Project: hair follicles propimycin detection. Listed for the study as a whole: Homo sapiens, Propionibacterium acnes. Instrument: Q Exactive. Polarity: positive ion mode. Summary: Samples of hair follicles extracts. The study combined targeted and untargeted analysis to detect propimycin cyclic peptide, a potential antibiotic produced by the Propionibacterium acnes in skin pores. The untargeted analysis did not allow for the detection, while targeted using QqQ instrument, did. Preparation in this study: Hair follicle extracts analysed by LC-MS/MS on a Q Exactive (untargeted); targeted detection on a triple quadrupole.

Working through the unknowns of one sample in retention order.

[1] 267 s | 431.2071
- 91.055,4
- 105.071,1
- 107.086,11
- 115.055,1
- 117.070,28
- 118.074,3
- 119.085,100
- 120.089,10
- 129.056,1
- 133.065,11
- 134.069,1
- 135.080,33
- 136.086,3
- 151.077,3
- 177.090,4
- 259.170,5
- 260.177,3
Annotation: Ion formula probably C24H31O7+.
Peak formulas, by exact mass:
107.086: C8H11+
117.070: C9H9+
119.085: C9H11+
133.065: C9H9O+
135.080: C9H11O+
177.090: C11H13O2+
259.170: C17H23O2+ (C7H8O5 lost)

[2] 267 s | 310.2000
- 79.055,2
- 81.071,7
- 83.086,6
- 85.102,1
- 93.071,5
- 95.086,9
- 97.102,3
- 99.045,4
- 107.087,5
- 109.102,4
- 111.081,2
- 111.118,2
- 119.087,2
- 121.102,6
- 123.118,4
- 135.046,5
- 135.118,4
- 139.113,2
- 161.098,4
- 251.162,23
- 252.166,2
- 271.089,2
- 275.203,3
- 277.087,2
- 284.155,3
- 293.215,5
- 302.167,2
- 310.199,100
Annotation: By mass alone: 111.118 C8H15+, 111.081 C7H11O+, 97.102 C7H13+, 95.086 C7H11+, 93.071 C7H9+, 85.102 C6H13+, 83.086 C6H11+, 81.071 C6H9+, 79.055 C6H7+.

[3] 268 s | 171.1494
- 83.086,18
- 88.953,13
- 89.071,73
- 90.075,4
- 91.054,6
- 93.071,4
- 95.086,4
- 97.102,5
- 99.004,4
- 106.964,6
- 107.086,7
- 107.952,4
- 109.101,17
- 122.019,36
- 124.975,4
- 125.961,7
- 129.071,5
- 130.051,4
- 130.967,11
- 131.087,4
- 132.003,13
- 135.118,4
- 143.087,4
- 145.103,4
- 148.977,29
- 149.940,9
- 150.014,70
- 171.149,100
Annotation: Ion formula probably C9H19N2O+. This spectrum alone may not be enough to confirm it.

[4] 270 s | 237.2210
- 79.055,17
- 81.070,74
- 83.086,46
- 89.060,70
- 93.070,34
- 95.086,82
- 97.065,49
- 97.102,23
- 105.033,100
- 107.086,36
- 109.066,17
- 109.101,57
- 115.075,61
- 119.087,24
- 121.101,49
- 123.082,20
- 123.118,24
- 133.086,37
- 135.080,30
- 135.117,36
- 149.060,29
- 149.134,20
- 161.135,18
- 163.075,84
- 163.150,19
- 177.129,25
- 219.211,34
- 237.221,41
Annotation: Composition C16H29O+; not identified further.

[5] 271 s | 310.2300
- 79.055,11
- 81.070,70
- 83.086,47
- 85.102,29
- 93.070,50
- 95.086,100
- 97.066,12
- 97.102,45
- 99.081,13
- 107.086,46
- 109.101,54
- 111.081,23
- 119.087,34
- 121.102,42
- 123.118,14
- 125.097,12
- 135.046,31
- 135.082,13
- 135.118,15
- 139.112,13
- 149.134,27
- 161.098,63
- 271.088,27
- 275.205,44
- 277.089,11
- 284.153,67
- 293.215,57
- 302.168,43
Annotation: By mass alone: 109.101 C8H13+, 107.086 C8H11+, 99.081 C6H11O+, 97.102 C7H13+, 97.066 C6H9O+, 95.086 C7H11+, 93.070 C7H9+, 85.102 C6H13+, 83.086 C6H11+, 81.070 C6H9+, 79.055 C6H7+.

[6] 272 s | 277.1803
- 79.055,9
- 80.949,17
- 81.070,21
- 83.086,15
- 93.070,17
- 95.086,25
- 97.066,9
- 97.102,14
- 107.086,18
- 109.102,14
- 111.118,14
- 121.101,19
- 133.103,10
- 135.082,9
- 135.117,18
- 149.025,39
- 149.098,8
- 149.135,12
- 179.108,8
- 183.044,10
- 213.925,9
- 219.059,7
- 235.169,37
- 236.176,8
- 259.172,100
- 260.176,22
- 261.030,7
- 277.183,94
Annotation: Mass differences fit C2H2O to 235.169. By mass alone: 107.086 C8H11+, 97.066 C6H9O+, 95.086 C7H11+, 93.070 C7H9+, 83.086 C6H11+, 81.070 C6H9+, 79.055 C6H7+.

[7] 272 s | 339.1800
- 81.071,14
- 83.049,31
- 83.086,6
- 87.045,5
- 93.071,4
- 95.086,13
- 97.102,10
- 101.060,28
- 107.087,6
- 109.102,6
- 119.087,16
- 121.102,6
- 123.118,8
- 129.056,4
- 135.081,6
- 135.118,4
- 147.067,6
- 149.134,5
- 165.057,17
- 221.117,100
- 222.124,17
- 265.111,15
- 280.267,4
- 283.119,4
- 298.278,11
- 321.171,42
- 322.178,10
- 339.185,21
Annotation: Ion formula probably C18H27O6+. This spectrum alone may not be enough to confirm it.
Peak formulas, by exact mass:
81.071: C6H9+
83.049: C5H7O+
83.086: C6H11+
87.045: C4H7O2+
95.086: C7H11+
97.102: C7H13+
101.060: C5H9O2+
107.087: C8H11+
109.102: C8H13+
135.081: C9H11O+
221.117: C13H17O3+ (C5H10O3 lost)
222.124: C13H18O3+•
321.171: C18H25O5+ (H2O lost)
Possible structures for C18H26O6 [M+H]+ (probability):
bis(3-hydroxy-2,2-dimethylpropyl) benzene-1,4-dicarboxylate, CC(C)(CO)COC(=O)c1ccc(C(=O)OCC(C)(C)CO)cc1, p=16%
bis(5-hydroxypentyl) benzene-1,4-dicarboxylate, O=C(OCCCCCO)c1ccc(C(=O)OCCCCCO)cc1, p=10%
other, p=74%

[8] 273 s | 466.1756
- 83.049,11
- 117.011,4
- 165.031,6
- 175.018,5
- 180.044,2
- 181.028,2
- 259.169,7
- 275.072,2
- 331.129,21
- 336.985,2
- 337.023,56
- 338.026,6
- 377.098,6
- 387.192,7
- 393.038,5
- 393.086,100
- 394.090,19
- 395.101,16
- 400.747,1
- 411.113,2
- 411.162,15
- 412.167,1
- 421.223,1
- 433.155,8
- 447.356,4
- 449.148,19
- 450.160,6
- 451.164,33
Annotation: Mass differences fit NH3 to 449.148. By mass alone: 83.049 C5H7O+.
